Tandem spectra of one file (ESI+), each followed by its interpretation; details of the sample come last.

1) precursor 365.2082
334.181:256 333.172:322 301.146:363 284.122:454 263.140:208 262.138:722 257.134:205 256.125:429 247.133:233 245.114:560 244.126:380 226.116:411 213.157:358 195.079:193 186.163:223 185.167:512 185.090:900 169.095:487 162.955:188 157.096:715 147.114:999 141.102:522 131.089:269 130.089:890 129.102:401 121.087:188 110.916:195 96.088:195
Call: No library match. No formula scored well. Retention time: 0.9 min.

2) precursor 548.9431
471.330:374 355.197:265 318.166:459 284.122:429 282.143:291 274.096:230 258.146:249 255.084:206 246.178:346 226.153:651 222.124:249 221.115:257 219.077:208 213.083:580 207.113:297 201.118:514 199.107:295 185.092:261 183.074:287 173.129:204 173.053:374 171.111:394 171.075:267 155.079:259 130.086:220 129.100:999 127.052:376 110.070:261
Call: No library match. No formula scored well. Retention time: 2.4 min.

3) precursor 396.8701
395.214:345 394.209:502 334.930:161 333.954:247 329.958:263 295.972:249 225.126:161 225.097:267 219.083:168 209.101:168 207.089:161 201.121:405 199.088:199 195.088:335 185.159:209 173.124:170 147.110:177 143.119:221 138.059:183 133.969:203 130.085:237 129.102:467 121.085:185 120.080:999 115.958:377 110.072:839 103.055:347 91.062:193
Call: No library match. No formula scored well. Fragments with one fitting formula: 143.119 C7H15N2O+, 103.055 C8H7+. Retention time: 2.4 min.

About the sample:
Species: Homo sapiens
MS platform: maXis
Sample: method: organic extract, maXis; material: gastrointestinal mucosal biopsy or stool
Study: Human dataset
